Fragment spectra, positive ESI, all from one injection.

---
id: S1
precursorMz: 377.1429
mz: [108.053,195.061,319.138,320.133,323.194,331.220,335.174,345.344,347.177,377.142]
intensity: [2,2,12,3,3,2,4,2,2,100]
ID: Best ion formula, uncertain: C14H26NaO10+. This scan alone may not settle the call. Observed at 2.4 min.

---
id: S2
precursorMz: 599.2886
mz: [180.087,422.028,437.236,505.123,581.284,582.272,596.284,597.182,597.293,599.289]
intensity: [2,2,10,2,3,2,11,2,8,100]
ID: Ion formula C24H48NaO15+; adduct and structure open. This ion alone may not settle the call. Observed at 2.5 min.

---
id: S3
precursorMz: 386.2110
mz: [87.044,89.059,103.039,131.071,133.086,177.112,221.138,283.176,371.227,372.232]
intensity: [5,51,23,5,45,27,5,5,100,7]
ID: Reads as magnesium adduct ion (MgC13H34N2O9+). (p = 0.74). Observed at 2.5 min.

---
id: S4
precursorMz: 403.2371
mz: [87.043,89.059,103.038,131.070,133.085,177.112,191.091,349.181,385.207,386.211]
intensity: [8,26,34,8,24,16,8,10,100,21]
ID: Reads as magnesium adduct ion (MgC14H36N4O6Na+). (p = 0.73). Observed at 2.5 min.

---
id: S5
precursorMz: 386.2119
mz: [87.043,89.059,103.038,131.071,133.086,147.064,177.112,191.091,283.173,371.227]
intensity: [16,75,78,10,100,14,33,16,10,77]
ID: Reads as magnesium adduct ion (MgC13H34N2O9+). (p = 0.74). Observed at 2.5 min.

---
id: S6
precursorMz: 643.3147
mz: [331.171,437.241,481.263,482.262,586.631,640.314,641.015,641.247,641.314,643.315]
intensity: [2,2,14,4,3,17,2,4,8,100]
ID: Best ion formula, uncertain: C26H52NaO16+. This scan alone may not settle the call. Observed at 2.6 min.

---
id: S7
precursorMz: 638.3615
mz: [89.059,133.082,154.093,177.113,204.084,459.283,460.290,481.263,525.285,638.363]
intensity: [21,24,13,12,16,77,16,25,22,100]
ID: Best ion formula, uncertain: C26H56NO16+. This scan alone may not settle the call. Observed at 2.6 min.

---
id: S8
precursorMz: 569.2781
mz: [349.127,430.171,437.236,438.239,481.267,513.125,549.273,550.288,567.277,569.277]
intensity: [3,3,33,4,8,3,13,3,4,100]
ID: Mass differences fit HF to 549.273, C5H8O4 to 437.236. No confident formula. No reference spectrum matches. Observed at 2.6 min.

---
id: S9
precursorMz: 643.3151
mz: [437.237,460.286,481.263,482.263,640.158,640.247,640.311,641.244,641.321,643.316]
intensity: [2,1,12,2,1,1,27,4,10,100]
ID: Best ion formula, uncertain: C26H52NaO16+. This scan alone may not settle the call. Observed at 2.6 min.

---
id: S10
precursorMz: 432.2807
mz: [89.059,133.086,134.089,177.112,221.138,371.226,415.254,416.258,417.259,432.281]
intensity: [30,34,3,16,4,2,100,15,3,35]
assignment: ["C4H9O2+ (*CCOCCO)",null,null,"C8H17O4+ (*CCOCCOCCOCCO)","C10H21O5+ (*CCOCCOCCOCCOCCO)",null,"C18H39O10+ (loss of NH3)",null,null,"C18H42NO10+ (precursor)"]
ID: [M+NH4]+ of C18H38O10, probably Nonaethylene glycol, OCCOCCOCCOCCOCCOCCOCCOCCOCCO. (p = 0.87). Observed at 2.6 min.
Ranked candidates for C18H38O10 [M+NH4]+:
- Nonaethylene glycol, OCCOCCOCCOCCOCCOCCOCCOCCOCCO 87%
- other 13%

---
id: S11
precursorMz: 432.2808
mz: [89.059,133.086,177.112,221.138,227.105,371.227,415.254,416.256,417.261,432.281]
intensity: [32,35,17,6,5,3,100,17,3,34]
assignment: ["C4H9O2+ (*CCOCCO)",null,"C8H17O4+ (*CCOCCOCCOCCO)","C10H21O5+ (*CCOCCOCCOCCOCCO)","C15H15O2+",null,"C18H39O10+ (loss of NH3)",null,null,"C18H42NO10+ (precursor)"]
ID: [M+NH4]+ of C18H38O10, probably Nonaethylene glycol, OCCOCCOCCOCCOCCOCCOCCOCCOCCO. (p = 0.87). Observed at 2.6 min.
Ranked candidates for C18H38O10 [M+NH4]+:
- Nonaethylene glycol, OCCOCCOCCOCCOCCOCCOCCOCCOCCO 87%
- other 13%

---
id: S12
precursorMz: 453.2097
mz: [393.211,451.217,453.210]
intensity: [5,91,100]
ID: Ion formula C18H38KO10+; adduct and structure open. This ion alone may not settle the call. Observed at 2.6 min.

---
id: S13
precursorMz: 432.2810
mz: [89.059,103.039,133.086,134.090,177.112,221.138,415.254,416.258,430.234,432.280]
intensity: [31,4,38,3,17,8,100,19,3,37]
assignment: ["C4H9O2+ (*CCOCCO)",null,null,null,"C8H17O4+ (*CCOCCOCCOCCO)","C10H21O5+ (*CCOCCOCCOCCOCCO)","C18H39O10+ (loss of NH3)",null,null,"C18H42NO10+ (precursor)"]
ID: [M+NH4]+ of C18H38O10, probably Nonaethylene glycol, OCCOCCOCCOCCOCCOCCOCCOCCOCCO. (p = 0.87). Observed at 2.6 min.
Ranked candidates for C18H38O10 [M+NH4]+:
- Nonaethylene glycol, OCCOCCOCCOCCOCCOCCOCCOCCOCCO 87%
- other 13%

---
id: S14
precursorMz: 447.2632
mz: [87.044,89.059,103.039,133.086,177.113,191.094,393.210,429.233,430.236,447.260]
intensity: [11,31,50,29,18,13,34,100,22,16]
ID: Fragments with one fitting formula: 103.039 C4H7O3+, 89.059 C4H9O2+, 87.044 C4H7O2+. Possible markers: 89.059 (polyethylene glycol unit). No confident formula. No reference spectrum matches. Observed at 2.7 min.

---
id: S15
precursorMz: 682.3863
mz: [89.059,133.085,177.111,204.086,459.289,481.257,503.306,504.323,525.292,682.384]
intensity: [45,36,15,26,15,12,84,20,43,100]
assignment: ["C4H9O2+",null,"C8H17O4+","C8H14NO5+",null,null,"C22H47O12+",null,null,"C28H60NO17+ (precursor)"]
ID: Ion formula C28H60NO17+; adduct and structure open. This scan alone may not settle the call. (p = 0.91). Observed at 2.7 min.

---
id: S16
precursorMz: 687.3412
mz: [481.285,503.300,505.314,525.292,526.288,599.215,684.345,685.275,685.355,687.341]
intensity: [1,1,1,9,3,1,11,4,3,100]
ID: Best ion formula, uncertain: C28H56NaO17+. This scan alone may not settle the call. Observed at 2.7 min.

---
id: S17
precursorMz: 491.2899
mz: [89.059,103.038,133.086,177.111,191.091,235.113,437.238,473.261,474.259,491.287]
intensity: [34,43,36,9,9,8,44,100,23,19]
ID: Fragments with one fitting formula: 103.038 C4H7O3+, 89.059 C4H9O2+. Possible markers: 89.059 (polyethylene glycol unit). No confident formula. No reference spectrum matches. Observed at 2.8 min.

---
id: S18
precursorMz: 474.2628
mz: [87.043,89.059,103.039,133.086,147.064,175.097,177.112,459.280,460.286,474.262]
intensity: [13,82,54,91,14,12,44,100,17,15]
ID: Fragments with one fitting formula: 103.039 C4H7O3+, 89.059 C4H9O2+. Possible markers: 89.059 (polyethylene glycol unit). No confident formula. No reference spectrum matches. Observed at 2.8 min.

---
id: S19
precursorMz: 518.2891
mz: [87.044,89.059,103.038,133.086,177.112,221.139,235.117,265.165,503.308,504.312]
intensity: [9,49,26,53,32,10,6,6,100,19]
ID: Fragments with one fitting formula: 103.038 C4H7O3+, 89.059 C4H9O2+, 87.044 C4H7O2+. Possible markers: 89.059 (polyethylene glycol unit). No confident formula. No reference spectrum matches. Observed at 2.8 min.

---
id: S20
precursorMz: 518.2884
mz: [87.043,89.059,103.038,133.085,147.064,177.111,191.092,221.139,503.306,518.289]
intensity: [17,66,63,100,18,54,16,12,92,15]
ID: Fragments with one fitting formula: 103.038 C4H7O3+, 89.059 C4H9O2+, 87.043 C4H7O2+. Possible markers: 89.059 (polyethylene glycol unit). No confident formula. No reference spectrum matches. Observed at 2.9 min.

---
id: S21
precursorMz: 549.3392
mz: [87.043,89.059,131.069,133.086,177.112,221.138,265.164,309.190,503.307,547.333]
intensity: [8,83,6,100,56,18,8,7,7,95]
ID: Fragments with one fitting formula: 89.059 C4H9O2+, 87.043 C4H7O2+. Possible markers: 89.059 (polyethylene glycol unit). No confident formula. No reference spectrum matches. Observed at 2.9 min.

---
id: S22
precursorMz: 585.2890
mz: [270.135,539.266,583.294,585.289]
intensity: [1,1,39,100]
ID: Best ion formula, uncertain: C24H50KO13+. This scan alone may not settle the call. Observed at 2.9 min.

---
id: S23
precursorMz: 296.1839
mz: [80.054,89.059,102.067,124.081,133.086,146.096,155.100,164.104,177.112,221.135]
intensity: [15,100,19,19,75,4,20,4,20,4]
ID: Fragments with one fitting formula: 89.059 C4H9O2+. Possible markers: 89.059 (polyethylene glycol unit). Tentative formulas, best first: C16H26NO4+, score 0.26. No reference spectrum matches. Observed at 3.0 min.

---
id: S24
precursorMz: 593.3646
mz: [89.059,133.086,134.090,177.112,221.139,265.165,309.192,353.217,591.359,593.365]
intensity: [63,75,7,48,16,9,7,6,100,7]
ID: Fragments with one fitting formula: 89.059 C4H9O2+. Possible markers: 89.059 (polyethylene glycol unit). No confident formula. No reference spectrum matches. Observed at 3.0 min.

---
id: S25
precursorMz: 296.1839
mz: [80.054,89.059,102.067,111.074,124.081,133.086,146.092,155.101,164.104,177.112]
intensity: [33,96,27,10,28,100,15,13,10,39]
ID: Fragments with one fitting formula: 89.059 C4H9O2+. Possible markers: 89.059 (polyethylene glycol unit). Tentative formulas, best first: C16H26NO4+, score 0.12. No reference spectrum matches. Observed at 3.0 min.

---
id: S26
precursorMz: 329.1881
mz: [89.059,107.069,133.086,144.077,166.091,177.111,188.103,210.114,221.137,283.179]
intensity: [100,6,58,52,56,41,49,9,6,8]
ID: Fragments with one fitting formula: 107.069 C4H11O3+, 89.059 C4H9O2+. Possible markers: 89.059 (polyethylene glycol unit). No confident formula. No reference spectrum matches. Observed at 3.0 min.

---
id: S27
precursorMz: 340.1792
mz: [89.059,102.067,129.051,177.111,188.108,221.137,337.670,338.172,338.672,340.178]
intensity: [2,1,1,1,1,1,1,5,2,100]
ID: Fragments with one fitting formula: 89.059 C4H9O2+. Possible markers: 89.059 (polyethylene glycol unit). No confident formula. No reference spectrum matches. Observed at 3.0 min.

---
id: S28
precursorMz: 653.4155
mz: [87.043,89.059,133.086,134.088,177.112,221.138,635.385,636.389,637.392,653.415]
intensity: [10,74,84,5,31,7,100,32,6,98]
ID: Fragments with one fitting formula: 89.059 C4H9O2+, 87.043 C4H7O2+. Possible markers: 89.059 (polyethylene glycol unit). No confident formula. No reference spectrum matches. Observed at 3.1 min.

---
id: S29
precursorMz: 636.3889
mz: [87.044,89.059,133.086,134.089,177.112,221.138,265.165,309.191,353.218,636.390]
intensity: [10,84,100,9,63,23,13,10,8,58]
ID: Fragments with one fitting formula: 89.059 C4H9O2+, 87.044 C4H7O2+. Possible markers: 89.059 (polyethylene glycol unit). No confident formula. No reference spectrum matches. Observed at 3.1 min.

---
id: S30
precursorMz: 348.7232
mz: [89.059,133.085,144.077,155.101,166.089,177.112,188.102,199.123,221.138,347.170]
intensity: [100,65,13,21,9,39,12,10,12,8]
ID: Fragments with one fitting formula: 89.059 C4H9O2+. Possible markers: 89.059 (polyethylene glycol unit). No confident formula. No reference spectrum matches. Observed at 3.1 min.

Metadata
Sample origin: Homo sapiens
Mass spectrometer: maXis impact HD
Material: stool (fecal swab)
Extract: 90% ethanol-water
Method: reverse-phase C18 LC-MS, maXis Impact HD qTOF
Project: American Gut Phase 1 - Metabolomics
Repository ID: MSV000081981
